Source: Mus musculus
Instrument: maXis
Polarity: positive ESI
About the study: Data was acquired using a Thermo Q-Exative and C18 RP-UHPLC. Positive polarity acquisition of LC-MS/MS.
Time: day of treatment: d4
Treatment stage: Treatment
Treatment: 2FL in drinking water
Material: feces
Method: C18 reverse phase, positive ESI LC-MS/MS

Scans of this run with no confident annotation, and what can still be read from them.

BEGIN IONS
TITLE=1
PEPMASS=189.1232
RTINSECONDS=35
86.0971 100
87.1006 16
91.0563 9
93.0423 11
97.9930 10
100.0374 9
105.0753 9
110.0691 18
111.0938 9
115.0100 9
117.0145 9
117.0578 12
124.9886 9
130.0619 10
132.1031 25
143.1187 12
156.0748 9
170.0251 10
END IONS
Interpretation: C8H17N2O3+; most likely C8H16N2O3 as [M+H]+. No structure assigned. Class: Carboxylic acids and derivatives.
Peaks:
m/z 143.1187 C7H15N2O+ (loss of CH2O2)
m/z 132.1031 C6H14NO2+ (loss of C2H3NO)
m/z 86.0971 C5H12N+ (loss of C3H5NO3)
Ranked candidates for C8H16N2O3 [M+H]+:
0.07 Gly-Leu, CC(C)CC(NC(=O)CN)C(=O)O
0.05 Gly-Ile, CCC(C)C(NC(=O)CN)C(=O)O
0.04 H-Gly-NLE-OH, CCCCC(NC(=O)CN)C(=O)O
0.84 something else

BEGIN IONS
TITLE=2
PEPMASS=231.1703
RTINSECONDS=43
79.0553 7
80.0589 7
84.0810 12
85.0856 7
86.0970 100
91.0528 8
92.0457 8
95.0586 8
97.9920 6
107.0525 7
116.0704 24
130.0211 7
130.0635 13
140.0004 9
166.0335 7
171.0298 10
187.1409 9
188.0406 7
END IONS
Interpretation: Tentative composition C11H23N2O3+.
Peaks:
m/z 116.0704 C5H10NO2+ (loss of C6H13NO)
m/z 86.0970 C5H12N+ (loss of C6H11NO3)
m/z 84.0810 C5H10N+ (loss of C6H13NO3)
m/z 79.0553 C6H7+ (loss of C5H16N2O3)

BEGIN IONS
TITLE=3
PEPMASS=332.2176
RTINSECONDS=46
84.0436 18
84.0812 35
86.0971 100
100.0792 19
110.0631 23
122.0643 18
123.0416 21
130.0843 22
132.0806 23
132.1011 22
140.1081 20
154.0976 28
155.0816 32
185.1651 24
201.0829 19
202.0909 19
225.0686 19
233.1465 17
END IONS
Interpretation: Tentative composition C15H30N3O5+.

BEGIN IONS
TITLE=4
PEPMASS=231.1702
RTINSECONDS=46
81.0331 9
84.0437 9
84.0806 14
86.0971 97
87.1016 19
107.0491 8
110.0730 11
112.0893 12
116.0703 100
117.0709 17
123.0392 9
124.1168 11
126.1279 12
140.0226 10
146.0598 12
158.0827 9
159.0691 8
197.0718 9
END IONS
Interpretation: C11H23N2O3+; most likely C11H22N2O3 as [M+H]+. No structure assigned. Class: Carboxylic acids and derivatives.
Peaks:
m/z 126.1279 C8H16N+ (loss of C3H7NO3)
m/z 116.0703 C5H10NO2+ (loss of C6H13NO)
m/z 107.0491 C7H7O+ (loss of C4H16N2O2)
m/z 86.0971 C5H12N+ (loss of C6H11NO3)
m/z 84.0806 C5H10N+ (loss of C6H13NO3)
m/z 84.0437 C4H6NO+ (loss of C7H17NO2)
m/z 81.0331 C5H5O+ (loss of C6H18N2O2)

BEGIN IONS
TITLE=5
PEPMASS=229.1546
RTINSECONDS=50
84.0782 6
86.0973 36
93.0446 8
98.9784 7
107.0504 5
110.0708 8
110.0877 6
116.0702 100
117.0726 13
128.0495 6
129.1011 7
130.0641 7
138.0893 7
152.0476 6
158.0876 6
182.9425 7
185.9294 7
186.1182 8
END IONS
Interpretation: C11H21N2O3+; most likely C11H20N2O3 as [M+H]+. No structure assigned.
Peaks:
m/z 130.0641 C9H8N+ (loss of C2H13NO3)
m/z 129.1011 C6H13N2O+ (loss of C5H8O2)
m/z 116.0702 C5H10NO2+ (loss of C6H11NO)
m/z 93.0446 C5H5N2+ (loss of C6H16O3)
m/z 86.0973 C5H12N+ (loss of C6H9NO3)
Ranked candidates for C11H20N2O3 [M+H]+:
0.07 H-Ile-Pro-OH, CCC(C)C(N)C(=O)N1CCCC1C(=O)O
0.03 Leucylproline, CC(C)CC(N)C(=O)N1CCCC1C(=O)O
0.90 something else

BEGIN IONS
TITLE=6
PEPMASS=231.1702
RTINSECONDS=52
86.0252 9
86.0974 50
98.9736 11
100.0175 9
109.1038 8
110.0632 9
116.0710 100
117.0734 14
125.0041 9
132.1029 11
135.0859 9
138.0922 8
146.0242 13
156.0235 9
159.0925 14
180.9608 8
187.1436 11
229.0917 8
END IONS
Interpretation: C11H23N2O3+; most likely C11H22N2O3 as [M+H]+. No structure assigned.
Peaks:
m/z 187.1436 C9H19N2O2+ (loss of C2H4O)
m/z 138.0922 C8H12NO+ (loss of C3H11NO2)
m/z 132.1029 C6H14NO2+ (loss of C5H9NO)
m/z 116.0710 C5H10NO2+ (loss of C6H13NO)
m/z 86.0974 C5H12N+ (loss of C6H11NO3)

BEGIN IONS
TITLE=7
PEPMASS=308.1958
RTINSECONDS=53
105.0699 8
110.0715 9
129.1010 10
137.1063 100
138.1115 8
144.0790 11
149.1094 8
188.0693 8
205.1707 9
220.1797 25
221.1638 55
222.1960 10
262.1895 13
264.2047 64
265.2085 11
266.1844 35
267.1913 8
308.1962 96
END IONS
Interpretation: C16H26N3O3+; most likely C16H25N3O3 as [M+H]+. No structure assigned. This scan alone may not settle the call.
Peaks:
m/z 308.1962 C16H26N3O3+ precursor
m/z 266.1844 C14H24N3O2+ (loss of C2H2O)
m/z 264.2047 C15H26N3O+ (loss of CO2)
m/z 262.1895 C15H24N3O+ (loss of CH2O2)
m/z 222.1960 C13H24N3+ (loss of C3H2O3)
m/z 221.1638 C13H21N2O+ (loss of C3H5NO2)
m/z 220.1797 C13H22N3+ (loss of C3H4O3)
m/z 205.1707 C13H21N2+ (loss of C3H5NO3)
m/z 137.1063 C8H13N2+ (loss of C8H13NO3)
m/z 129.1010 C6H13N2O+ (loss of C10H13NO2)
m/z 110.0715 C5H8N3+ (loss of C11H18O3)
m/z 105.0699 C8H9+

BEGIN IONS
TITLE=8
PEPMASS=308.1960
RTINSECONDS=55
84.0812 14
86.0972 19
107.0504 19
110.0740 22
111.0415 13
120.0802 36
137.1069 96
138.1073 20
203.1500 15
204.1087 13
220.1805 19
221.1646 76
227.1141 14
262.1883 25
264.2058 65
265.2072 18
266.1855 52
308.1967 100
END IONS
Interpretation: Tentative composition C16H26N3O3+.
Peaks:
m/z 308.1967 C16H26N3O3+ precursor
m/z 266.1855 C14H24N3O2+ (loss of C2H2O)
m/z 264.2058 C15H26N3O+ (loss of CO2)
m/z 221.1646 C13H21N2O+ (loss of C3H5NO2)
m/z 220.1805 C13H22N3+ (loss of C3H4O3)
m/z 137.1069 C8H13N2+ (loss of C8H13NO3)
m/z 120.0802 C8H10N+ (loss of C8H16N2O3)
m/z 86.0972 C5H12N+
m/z 84.0812 C5H10N+

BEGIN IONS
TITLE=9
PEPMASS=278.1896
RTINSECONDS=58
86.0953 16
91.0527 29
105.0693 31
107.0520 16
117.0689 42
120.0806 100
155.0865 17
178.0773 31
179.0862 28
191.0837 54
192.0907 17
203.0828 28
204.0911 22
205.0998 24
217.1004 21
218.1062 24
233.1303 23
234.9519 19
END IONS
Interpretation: Composition C20H24N+; not identified further. This scan alone may not settle the call.

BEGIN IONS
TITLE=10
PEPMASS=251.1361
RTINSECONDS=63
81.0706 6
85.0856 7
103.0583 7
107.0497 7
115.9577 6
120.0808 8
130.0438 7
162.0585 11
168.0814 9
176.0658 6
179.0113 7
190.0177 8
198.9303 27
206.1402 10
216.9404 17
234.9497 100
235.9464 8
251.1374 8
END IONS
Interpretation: Composition C11H20N2NaO3+; not identified further. Another ion of the same compound would help confirm this. Much of the strong signal is not assigned to this ion.

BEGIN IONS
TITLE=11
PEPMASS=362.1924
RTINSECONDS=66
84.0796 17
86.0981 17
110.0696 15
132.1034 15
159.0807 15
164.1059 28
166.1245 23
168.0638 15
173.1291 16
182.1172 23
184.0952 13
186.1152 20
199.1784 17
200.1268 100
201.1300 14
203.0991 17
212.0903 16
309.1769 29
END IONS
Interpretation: Tentative composition C15H28N3O7+. The call may need more than this one scan.
Peaks:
m/z 212.0903 C10H14NO4+ (loss of C5H14N2O3)
m/z 200.1268 C10H18NO3+ (loss of C5H10N2O4)
m/z 184.0952 C9H14NO3+ (loss of C6H14N2O4)
m/z 182.1172 C10H16NO2+ (loss of C5H12N2O5)
m/z 173.1291 C8H17N2O2+ (loss of C7H11NO5)
m/z 164.1059 C10H14NO+ (loss of C5H14N2O6)
m/z 159.0807 C11H11O+
m/z 84.0796 C5H10N+

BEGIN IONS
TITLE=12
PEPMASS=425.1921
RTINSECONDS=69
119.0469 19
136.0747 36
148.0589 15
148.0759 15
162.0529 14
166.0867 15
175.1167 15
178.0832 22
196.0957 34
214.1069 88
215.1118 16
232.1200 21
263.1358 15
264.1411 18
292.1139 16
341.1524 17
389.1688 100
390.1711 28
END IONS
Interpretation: C20H29N2O8+; most likely C20H28N2O8 as [M+H]+. No structure assigned. Class: Carboxylic acids and derivatives. This scan alone may not settle the call.
Peaks:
m/z 389.1688 C20H25N2O6+ (loss of 2 H2O)
m/z 214.1069 C10H16NO4+
m/z 196.0957 C10H14NO3+
m/z 166.0867 C9H12NO2+
m/z 148.0759 C9H10NO+
m/z 148.0589 C5H10NO4+
m/z 136.0747 C8H10NO+
Ranked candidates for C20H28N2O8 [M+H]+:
0.16 O=C(O)C(Cc1ccccc1)NC(=O)C1CCCN1CC(=O)C(O)C(O)C(O)CO (in silico)
0.06 O=C(O)C(Cc1ccccc1)NC(=O)C1CCCN1CC1(O)OC(CO)C(O)C1O (in silico)
0.78 something else

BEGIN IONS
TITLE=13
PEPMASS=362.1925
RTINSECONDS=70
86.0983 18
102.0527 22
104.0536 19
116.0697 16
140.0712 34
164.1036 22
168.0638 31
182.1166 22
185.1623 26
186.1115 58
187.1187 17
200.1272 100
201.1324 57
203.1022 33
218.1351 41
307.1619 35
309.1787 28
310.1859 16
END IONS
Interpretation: Small ions: 140.0712 C7H10NO2+, 116.0697 C5H10NO2+. No confident formula. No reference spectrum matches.

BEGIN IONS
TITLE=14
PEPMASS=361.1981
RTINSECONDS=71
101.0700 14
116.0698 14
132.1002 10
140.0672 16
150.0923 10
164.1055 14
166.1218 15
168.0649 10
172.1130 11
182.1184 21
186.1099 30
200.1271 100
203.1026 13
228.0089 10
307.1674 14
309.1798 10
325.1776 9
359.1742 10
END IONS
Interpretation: Tentative composition C16H29N2O7+. This scan alone may not settle the call.
Peaks:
m/z 325.1776 C16H25N2O5+ (loss of 2 H2O)
m/z 203.1026 C8H15N2O4+ (loss of C8H14O3)
m/z 200.1271 C10H18NO3+ (loss of C6H11NO4)
m/z 182.1184 C10H16NO2+ (loss of C6H13NO5)
m/z 172.1130 C12H14N+ (loss of C4H15NO7)
m/z 168.0649 C8H10NO3+ (loss of C8H19NO4)
m/z 166.1218 C10H16NO+ (loss of C6H13NO6)
m/z 164.1055 C10H14NO+ (loss of C6H15NO6)
m/z 150.0923 C9H12NO+
m/z 116.0698 C5H10NO2+
m/z 101.0700 C4H9N2O+

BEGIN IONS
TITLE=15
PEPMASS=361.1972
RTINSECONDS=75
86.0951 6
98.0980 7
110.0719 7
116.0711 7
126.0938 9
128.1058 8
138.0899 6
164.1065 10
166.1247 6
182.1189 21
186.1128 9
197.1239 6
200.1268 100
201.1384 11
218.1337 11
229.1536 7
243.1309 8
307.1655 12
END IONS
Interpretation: Composition C16H29N2O7+; not identified further. This scan alone may not settle the call.
Peaks:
m/z 307.1655 C16H23N2O4+ (loss of 3 H2O)
m/z 229.1536 C11H21N2O3+ (loss of C5H8O4)
m/z 201.1384 C13H17N2+ (loss of C3H12O7)
m/z 200.1268 C10H18NO3+ (loss of C6H11NO4)
m/z 186.1128 C9H16NO3+ (loss of C7H13NO4)
m/z 164.1065 C10H14NO+ (loss of C6H15NO6)
m/z 138.0899 C8H12NO+
m/z 128.1058 C7H14NO+
m/z 116.0711 C5H10NO2+
m/z 86.0951 C5H12N+

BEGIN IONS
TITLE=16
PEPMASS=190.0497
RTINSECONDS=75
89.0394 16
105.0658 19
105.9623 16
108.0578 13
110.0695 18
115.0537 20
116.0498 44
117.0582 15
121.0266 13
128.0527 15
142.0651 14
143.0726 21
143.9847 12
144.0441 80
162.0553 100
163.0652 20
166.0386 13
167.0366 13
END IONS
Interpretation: Composition C10H8NO3+; not identified further. Much of the strong signal is not assigned to this ion.

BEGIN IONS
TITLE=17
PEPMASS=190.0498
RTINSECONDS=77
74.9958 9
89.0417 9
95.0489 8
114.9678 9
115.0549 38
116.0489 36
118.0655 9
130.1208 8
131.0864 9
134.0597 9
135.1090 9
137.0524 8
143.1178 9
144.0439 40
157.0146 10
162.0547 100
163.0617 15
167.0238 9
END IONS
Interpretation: C10H8NO3+; most likely C10H7NO3 as [M+H]+. No structure assigned.
Peaks:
m/z 162.0547 C9H8NO2+ (loss of CO)
m/z 144.0439 C9H6NO+ (loss of CH2O2)
m/z 134.0597 C8H8NO+ (loss of C2O2)
m/z 118.0655 C8H8N+ (loss of C2O3)
m/z 116.0489 C8H6N+ (loss of C2H2O3)
m/z 115.0549 C9H7+ (loss of CHNO3)

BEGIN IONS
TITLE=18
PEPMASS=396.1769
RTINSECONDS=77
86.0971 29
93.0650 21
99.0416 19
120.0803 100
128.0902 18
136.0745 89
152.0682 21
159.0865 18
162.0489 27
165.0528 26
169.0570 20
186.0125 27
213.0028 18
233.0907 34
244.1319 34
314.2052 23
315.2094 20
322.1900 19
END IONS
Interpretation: Small ions: 120.0803 C8H10N+, 86.0971 C5H12N+. No confident formula. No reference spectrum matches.

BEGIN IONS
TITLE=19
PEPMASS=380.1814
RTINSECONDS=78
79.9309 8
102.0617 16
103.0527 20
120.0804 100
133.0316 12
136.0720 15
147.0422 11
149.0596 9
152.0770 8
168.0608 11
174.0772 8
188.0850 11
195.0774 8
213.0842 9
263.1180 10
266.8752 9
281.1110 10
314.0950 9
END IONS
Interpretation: Small ions: 120.0804 C8H10N+. No confident formula. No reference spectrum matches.

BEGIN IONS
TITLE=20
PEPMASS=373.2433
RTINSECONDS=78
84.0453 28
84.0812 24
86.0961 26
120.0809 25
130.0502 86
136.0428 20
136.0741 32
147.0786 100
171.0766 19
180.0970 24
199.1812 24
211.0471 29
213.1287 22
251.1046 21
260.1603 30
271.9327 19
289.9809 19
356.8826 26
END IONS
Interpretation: Small ions: 130.0502 C5H8NO3+, 120.0809 C8H10N+, 86.0961 C5H12N+, 84.0812 C5H10N+, 84.0453 C4H6NO+. No confident formula. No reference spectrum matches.

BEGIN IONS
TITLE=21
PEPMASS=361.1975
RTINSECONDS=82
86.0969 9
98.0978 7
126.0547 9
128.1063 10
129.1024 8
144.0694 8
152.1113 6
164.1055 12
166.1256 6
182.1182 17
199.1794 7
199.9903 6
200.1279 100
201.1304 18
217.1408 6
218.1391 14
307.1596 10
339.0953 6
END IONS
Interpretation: Tentative composition C16H29N2O7+. This scan alone may not settle the call.
Peaks:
m/z 218.1391 C10H20NO4+ (loss of C6H9NO3)
m/z 200.1279 C10H18NO3+ (loss of C6H11NO4)
m/z 199.1794 C11H23N2O+ (loss of C5H6O6)
m/z 182.1182 C10H16NO2+ (loss of C6H13NO5)
m/z 164.1055 C10H14NO+ (loss of C6H15NO6)
m/z 129.1024 C6H13N2O+
m/z 128.1063 C7H14NO+
m/z 126.0547 C6H8NO2+
m/z 86.0969 C5H12N+

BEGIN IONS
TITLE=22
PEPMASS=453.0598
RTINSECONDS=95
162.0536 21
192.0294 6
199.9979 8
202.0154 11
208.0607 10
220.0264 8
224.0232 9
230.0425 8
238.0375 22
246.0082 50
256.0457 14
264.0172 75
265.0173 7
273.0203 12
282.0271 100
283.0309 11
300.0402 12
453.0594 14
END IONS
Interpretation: Tentative formulas, best first: C18H17N2O10S+ (score 0.26, explains 94%). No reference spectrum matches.

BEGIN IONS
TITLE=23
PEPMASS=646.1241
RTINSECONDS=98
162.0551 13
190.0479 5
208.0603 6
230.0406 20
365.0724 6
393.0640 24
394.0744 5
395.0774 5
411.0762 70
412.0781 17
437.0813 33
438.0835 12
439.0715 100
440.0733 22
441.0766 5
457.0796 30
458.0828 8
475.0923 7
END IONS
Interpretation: Tentative formulas, best first: C25H28NO19+ (score 0.19, explains 97%). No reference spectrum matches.

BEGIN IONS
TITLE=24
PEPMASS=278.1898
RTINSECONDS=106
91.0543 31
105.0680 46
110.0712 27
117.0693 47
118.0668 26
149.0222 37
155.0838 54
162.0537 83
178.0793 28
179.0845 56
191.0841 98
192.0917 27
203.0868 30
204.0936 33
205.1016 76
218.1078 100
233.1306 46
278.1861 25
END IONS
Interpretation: Composition C20H24N+; not identified further. Much of the strong signal is not assigned to this ion.

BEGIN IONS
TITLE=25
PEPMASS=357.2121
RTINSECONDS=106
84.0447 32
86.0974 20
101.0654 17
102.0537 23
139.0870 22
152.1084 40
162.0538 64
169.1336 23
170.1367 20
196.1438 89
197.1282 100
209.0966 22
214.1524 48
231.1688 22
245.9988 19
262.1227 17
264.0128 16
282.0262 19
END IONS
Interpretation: [M+H]+ of C16H28N4O5; a weak lead is Gln-Leu-Pro, CC(C)CC(NC(=O)C(N)CCC(N)=O)C(=O)N1CCCC1C(=O)O or something close to it. This scan alone may not settle the call.
Peaks:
m/z 231.1688 C11H23N2O3+ (loss of C5H6N2O2)
m/z 197.1282 C10H17N2O2+ (loss of C6H12N2O3)
m/z 196.1438 C10H18N3O+ (loss of C6H11NO4)
m/z 169.1336 C9H17N2O+ (loss of C7H12N2O4)
m/z 162.0538 C9H8NO2+ (loss of C7H21N3O3)
m/z 139.0870 C7H11N2O+
m/z 86.0974 C5H12N+
m/z 84.0447 C4H6NO+
Ranked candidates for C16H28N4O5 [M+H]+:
0.37 Gln-Leu-Pro, CC(C)CC(NC(=O)C(N)CCC(N)=O)C(=O)N1CCCC1C(=O)O
0.10 Gln-Ile-Pro, CCC(C)C(NC(=O)C(N)CCC(N)=O)C(=O)N1CCCC1C(=O)O
0.53 something else
